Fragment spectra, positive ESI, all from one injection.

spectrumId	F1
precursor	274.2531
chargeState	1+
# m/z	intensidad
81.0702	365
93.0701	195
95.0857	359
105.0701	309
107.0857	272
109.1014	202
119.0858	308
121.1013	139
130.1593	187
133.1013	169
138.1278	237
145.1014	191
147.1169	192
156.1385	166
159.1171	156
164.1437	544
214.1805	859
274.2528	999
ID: Likely formula C19H31N ([M+H]+, ion C19H32N+). Estimated probability 0.73. RT 533 s.
Fragment ions: 81.0702 C6H9+ loss of C13H23N | 93.0701 C7H9+ loss of C12H23N | 95.0857 C7H11+ loss of C12H21N | 105.0701 C8H9+ loss of C11H23N | 107.0857 C8H11+ loss of C11H21N | 109.1014 C8H13+ loss of C11H19N | 119.0858 C9H11+ loss of C10H21N | 121.1013 C9H13+ loss of C10H19N | 130.1593 C8H20N+ loss of C11H12 | 133.1013 C10H13+ loss of C9H19N | 138.1278 C9H16N+ loss of C10H16 | 145.1014 C11H13+ loss of C8H19N | 147.1169 C11H15+ loss of C8H17N | 159.1171 C12H15+ loss of C7H17N | 164.1437 C11H18N+ loss of C8H14 | 274.2528 precursor

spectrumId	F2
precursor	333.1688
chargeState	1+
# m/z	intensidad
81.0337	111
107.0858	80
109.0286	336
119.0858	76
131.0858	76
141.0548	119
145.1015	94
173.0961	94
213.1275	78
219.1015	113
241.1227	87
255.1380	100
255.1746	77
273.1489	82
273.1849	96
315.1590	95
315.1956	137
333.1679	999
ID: Losses from the precursor: H2O to 315.1590, C2H4O2 to 273.1489. Low-mass fragments fit 145.1015 C11H13+, 141.0548 C7H9O3+, 131.0858 C10H11+, 119.0858 C9H11+, 109.0286 C6H5O2+, 107.0858 C8H11+, 81.0337 C5H5O+. Formula: undetermined. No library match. RT 539 s.

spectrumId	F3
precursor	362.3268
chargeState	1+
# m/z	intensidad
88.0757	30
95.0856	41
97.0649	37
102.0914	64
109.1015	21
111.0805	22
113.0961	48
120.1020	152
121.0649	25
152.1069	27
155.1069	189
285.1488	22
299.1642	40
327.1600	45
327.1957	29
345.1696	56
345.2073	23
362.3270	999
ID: Tentative composition C20H44NO4+. Estimated probability 0.58. RT 540 s.
Fragment ions: 88.0757 C4H10NO+ | 95.0856 C7H11+ | 97.0649 C6H9O+ | 102.0914 C5H12NO+ | 109.1015 C8H13+ | 111.0805 C7H11O+ | 113.0961 C7H13O+ | 120.1020 C5H14NO2+ | 121.0649 C8H9O+ | 152.1069 C9H14NO+ | 155.1069 C9H15O2+ | 362.3270 precursor

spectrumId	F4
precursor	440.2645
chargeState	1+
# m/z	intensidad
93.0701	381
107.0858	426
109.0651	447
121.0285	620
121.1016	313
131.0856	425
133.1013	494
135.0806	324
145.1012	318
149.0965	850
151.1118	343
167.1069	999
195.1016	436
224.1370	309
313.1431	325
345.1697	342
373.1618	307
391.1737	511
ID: Tentative composition C23H38NO7+. Estimated probability 0.61. RT 542 s.
Fragment ions: 93.0701 C7H9+ | 107.0858 C8H11+ | 109.0651 C7H9O+ | 121.0285 C7H5O2+ | 121.1016 C9H13+ | 131.0856 C10H11+ | 133.1013 C10H13+ | 135.0806 C9H11O+ | 145.1012 C11H13+ | 149.0965 C10H13O+ | 151.1118 C10H15O+ | 167.1069 C10H15O2+ | 195.1016 C11H15O3+ | 345.1697 C20H25O5+ loss of C3H13NO2

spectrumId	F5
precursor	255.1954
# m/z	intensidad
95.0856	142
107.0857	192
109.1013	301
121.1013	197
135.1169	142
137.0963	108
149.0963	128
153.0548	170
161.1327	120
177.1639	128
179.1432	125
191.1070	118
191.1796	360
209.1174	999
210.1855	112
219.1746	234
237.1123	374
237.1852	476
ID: The ion is C15H27O3+. Estimated probability 1.00. RT 552 s.
Fragment ions: 95.0856 C7H11+ loss of C8H16O3 | 107.0857 C8H11+ loss of C7H16O3 | 109.1013 C8H13+ loss of C7H14O3 | 121.1013 C9H13+ loss of C6H14O3 | 135.1169 C10H15+ loss of C5H12O3 | 137.0963 C9H13O+ loss of C6H14O2 | 161.1327 C12H17+ loss of C3H10O3 | 177.1639 C13H21+ loss of C2H6O3 | 179.1432 C12H19O+ loss of C3H8O2 | 191.1796 C14H23+ loss of CH2O2 + H2O | 219.1746 C15H23O+ loss of 2 H2O | 237.1852 C15H25O2+ loss of H2O

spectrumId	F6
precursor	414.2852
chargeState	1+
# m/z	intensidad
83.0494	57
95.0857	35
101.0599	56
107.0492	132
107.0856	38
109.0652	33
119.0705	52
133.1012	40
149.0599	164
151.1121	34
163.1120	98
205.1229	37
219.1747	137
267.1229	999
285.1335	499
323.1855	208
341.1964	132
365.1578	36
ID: The ion is C22H40NO6+. Much of the strong signal is not assigned to this ion. RT 553 s.

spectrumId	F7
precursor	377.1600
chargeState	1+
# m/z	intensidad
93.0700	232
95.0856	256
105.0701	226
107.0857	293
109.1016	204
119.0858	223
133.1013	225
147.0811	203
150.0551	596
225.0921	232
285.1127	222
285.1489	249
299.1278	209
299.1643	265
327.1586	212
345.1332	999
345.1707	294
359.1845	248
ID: Likely formula C20H24O7 ([M+H]+, ion C20H25O7+). Estimated probability 0.83. RT 557 s.
Fragment ions: 93.0700 C7H9+ | 95.0856 C7H11+ | 105.0701 C8H9+ | 107.0857 C8H11+ | 109.1016 C8H13+ | 119.0858 C9H11+ | 133.1013 C10H13+ | 147.0811 C10H11O+ | 225.0921 C15H13O2+ loss of C5H12O5 | 285.1127 C17H17O4+ loss of C3H8O3 | 285.1489 C18H21O3+ loss of C2H4O4 | 299.1278 C18H19O4+ loss of C2H6O3 | 299.1643 C19H23O3+ loss of CH2O4 | 345.1332 C19H21O6+ loss of CH4O

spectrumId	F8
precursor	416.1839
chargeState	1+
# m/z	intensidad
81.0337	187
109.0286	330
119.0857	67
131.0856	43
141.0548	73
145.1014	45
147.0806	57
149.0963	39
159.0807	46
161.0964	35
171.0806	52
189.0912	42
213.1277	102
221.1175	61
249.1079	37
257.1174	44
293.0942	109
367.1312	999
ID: Low-mass fragments fit 141.0548 C7H9O3+, 119.0857 C9H11+, 109.0286 C6H5O2+, 81.0337 C5H5O+. Formula: undetermined. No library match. RT 572 s.

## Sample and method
Source given for the study: Ocean Environmental Samples
Acquired on: Q Exactive
Setting: ocean, CCE P2107 cruise
Method: Q Exactive
Title: 220420 CCEP2107JA EnvMetabOrbi
Tags: Ocean
